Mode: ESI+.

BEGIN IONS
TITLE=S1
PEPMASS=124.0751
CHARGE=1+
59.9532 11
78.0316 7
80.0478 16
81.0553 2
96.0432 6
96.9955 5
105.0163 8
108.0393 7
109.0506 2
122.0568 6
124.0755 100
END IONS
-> Ion C7H10NO+, likely [M+H]+ of C7H9NO; structure open. Retention 188 s.

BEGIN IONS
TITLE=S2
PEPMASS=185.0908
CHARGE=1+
94.0651 21 C6H8N+
95.0593 50 C5H7N2+
102.9433 35
107.0607 31 C6H7N2+
112.9635 25
119.0616 22
120.9524 38
121.0752 66 C7H9N2+
130.9821 30
149.0710 100 C8H9N2O+
152.9800 28
166.9563 21
167.0807 54 C8H11N2O2+
185.0923 24 precursor
END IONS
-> Ion C8H13N2O3+, likely [M+H]+ of C8H12N2O3; structure open. Estimated probability 0.74. Retention 189 s.

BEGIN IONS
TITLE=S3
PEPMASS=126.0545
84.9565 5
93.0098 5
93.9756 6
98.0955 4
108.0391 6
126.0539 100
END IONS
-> Ion formula probably C6H8NO2+. Retention 190 s.

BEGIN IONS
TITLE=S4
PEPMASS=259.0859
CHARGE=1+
74.9292 16
84.0435 100 C4H6NO+
84.9957 5
85.0280 10 C4H5O2+
102.0548 6 C4H8NO2+
129.0688 7
130.0490 24 C5H8NO3+
142.9435 15
148.0584 20
152.9755 5
164.9286 8
168.0768 5 C7H10N3O2+
194.9068 6
241.0320 4
END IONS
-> Ion formula probably C9H15N4O3S+. Estimated probability 0.59. Retention 192 s.

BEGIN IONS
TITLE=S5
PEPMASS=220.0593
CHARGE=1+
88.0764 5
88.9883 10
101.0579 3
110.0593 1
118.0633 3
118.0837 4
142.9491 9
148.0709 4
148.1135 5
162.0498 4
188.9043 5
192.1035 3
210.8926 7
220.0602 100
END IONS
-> Unknown. Retention 194 s.

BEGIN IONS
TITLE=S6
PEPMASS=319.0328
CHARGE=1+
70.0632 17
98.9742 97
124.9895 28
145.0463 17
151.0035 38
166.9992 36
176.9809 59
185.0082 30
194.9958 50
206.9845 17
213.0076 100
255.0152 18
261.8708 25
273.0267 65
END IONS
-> Neutral losses: CH2O2 to 273.0267, CH2O2 + H2O to 255.0152. Tentative formulas, best first: C9H11N4O7S+ 0.32. Retention 194 s.

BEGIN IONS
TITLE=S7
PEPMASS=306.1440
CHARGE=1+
70.0645 14 C4H8N+
73.0295 7 C3H5O2+
81.0329 100 C5H5O+
92.0145 7
112.0507 5 C4H6N3O+
136.9304 5
150.0901 13 C9H12NO+
206.8906 5
246.9537 5
264.9176 5
END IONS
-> Ion C15H20N3O4+, likely [M+H]+ of C15H19N3O4; structure open. Estimated probability 0.83. Retention 196 s.

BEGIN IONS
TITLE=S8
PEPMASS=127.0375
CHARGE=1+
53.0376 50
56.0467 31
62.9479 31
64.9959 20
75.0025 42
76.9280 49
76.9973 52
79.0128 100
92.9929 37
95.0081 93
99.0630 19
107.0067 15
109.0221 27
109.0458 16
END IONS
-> Ion formula probably C6H7O3+. The call may need more than this one scan. Some main peaks are unassigned, so the spectrum may be mixed. Retention 198 s.

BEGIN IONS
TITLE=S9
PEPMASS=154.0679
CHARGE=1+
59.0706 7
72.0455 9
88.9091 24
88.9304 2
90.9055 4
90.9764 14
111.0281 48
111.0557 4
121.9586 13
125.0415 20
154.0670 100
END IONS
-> Unassigned. Retention 203 s.

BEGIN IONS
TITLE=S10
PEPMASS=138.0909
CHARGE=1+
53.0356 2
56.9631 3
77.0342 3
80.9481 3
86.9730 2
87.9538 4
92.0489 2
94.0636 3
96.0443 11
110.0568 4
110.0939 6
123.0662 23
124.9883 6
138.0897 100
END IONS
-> Ion C8H12NO+, likely [M+H]+ of C8H11NO; structure open. Retention 203 s.

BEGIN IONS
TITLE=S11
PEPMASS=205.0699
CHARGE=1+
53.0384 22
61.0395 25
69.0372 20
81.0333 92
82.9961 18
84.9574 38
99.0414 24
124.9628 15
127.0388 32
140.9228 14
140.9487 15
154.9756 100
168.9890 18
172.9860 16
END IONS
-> Ion C8H13O6+, likely [M+H]+ of C8H12O6; structure open. Some main peaks are unassigned, so the spectrum may be mixed. Retention 204 s.

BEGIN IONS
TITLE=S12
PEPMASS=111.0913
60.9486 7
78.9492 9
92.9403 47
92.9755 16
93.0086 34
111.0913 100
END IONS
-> Ion formula probably C6H11N2+. Retention 205 s.

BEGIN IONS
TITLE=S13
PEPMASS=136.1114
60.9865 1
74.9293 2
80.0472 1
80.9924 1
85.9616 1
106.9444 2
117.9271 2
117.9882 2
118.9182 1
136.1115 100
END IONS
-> Ion formula probably C9H14N+. Retention 207 s.

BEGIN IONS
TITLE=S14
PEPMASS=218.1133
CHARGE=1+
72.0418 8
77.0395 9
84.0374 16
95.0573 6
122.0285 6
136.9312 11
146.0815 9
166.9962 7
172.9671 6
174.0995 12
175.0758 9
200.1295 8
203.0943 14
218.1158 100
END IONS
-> Unknown. Retention 210 s.

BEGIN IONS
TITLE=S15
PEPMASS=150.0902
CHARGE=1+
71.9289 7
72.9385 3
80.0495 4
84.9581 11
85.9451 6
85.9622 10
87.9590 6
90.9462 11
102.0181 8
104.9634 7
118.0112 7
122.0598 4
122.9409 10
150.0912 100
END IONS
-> Neutral losses: C2H4 to 122.0598. Retention 211 s.

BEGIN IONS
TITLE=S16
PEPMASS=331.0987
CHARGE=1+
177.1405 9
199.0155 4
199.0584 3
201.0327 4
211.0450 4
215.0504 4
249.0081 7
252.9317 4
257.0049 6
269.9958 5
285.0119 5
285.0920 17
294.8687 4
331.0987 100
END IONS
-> Neutral losses: CH2O2 to 285.0920, C5H8O4 to 199.0584. Retention 213 s.

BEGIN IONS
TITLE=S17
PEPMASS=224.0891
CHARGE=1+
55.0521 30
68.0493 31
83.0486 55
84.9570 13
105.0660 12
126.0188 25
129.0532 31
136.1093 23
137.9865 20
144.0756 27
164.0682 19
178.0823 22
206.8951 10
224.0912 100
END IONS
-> Neutral losses: C2H4O2 to 164.0682. Retention 214 s.

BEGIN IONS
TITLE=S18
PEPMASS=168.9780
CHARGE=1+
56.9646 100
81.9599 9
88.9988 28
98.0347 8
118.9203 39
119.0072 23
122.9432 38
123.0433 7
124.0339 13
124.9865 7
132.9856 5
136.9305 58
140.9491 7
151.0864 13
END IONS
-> Likely inorganic or metal-containing ion. Estimated probability 0.80. Retention 216 s.

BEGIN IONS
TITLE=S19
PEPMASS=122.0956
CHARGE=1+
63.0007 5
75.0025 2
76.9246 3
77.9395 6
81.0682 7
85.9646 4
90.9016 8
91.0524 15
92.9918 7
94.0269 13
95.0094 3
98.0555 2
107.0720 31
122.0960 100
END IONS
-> Ion C8H12N+, likely [M+H]+ of C8H11N; structure open. Retention 218 s.

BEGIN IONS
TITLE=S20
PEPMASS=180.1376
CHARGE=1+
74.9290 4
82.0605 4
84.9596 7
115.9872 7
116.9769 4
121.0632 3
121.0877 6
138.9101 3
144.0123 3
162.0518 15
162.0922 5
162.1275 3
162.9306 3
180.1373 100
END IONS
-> Ion formula probably C11H18NO+. Retention 220 s.

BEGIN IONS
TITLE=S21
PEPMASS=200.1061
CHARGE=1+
74.9315 5
77.0353 4
80.0486 36 C5H6N+
84.9568 5
109.0262 7
111.0613 5
121.0636 100 C8H9O+
136.9671 5
184.0851 4
200.1069 15 precursor
END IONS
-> Ion formula C13H14NO+; adduct and structure open. Estimated probability 1.00. Retention 224 s.
Candidates, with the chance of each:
4-(2-pyridin-1-ium-1-ylethyl)phenolate, [O-]c1ccc(CC[n+]2ccccc2)cc1 as [M]+, p=0.49
2-(2-pyridin-1-ium-1-ylethyl)phenol, Oc1ccccc1CC[n+]1ccccc1 as [M]+, p=0.07
not listed, p=0.44

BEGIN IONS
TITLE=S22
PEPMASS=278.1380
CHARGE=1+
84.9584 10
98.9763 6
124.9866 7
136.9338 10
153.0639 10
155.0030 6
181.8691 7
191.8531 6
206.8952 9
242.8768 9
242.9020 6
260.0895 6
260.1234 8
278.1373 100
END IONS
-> Ion formula probably C15H20NO4+. Retention 226 s.

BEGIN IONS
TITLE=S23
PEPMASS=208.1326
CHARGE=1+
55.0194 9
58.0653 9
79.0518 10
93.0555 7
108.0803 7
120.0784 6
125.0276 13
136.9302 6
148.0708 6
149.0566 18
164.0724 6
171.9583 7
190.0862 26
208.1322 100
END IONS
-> Ion formula C12H18NO2+; adduct and structure open. Retention 229 s.

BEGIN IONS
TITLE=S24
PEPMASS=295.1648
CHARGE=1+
80.9447 7
84.0785 12
98.0936 10
102.0545 11 C4H8NO2+
121.0284 23 C7H5O2+
130.0837 9
137.0568 7
175.1437 55 C8H19N2O2+
226.9065 7
230.9560 7
249.0959 7
258.8932 7
276.8571 7
295.1645 100 precursor
END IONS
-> Ion C15H23N2O4+, likely [M+H]+ of C15H22N2O4; structure open. Estimated probability 0.83. Retention 231 s.

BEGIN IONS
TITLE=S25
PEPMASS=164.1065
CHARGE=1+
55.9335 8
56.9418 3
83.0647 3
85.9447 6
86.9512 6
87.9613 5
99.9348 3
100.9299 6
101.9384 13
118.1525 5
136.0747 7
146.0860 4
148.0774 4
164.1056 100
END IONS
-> Ion formula probably C10H14NO+. Retention 232 s.

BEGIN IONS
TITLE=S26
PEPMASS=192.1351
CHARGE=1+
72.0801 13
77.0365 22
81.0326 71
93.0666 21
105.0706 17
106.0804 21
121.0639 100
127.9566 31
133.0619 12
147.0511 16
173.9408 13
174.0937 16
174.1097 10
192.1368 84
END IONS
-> Neutral losses: C3H9N to 133.0619. Retention 235 s.

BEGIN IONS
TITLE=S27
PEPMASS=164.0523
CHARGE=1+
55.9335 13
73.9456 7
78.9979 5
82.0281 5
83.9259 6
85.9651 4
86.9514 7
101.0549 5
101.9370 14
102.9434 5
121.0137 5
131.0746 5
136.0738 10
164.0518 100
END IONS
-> Unknown. Retention 237 s.

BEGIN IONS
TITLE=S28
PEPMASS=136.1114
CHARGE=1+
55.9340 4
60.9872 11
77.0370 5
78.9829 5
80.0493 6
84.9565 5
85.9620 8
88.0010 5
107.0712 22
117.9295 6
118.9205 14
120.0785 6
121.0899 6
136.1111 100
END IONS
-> Ion formula probably C9H14N+. Retention 238 s.

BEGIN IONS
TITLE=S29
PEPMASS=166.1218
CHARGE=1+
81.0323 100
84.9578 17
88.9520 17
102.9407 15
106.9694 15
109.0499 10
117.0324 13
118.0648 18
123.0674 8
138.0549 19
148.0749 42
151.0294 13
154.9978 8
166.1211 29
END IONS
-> Ion formula probably C10H16NO+. Retention 241 s.

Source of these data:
Organism or sample type: Mus musculus
Acquired on: 6545 Q-TOF LC/MS
This injection: latitude and longitude as deposited: 40.00 N, 83.02 W; extract: chloroform-methanol-water (1:3:1); health: ARDS; treatment: ARDS, engineered EVs (IL10); material: bronchoalveolar lavage fluid
Dataset: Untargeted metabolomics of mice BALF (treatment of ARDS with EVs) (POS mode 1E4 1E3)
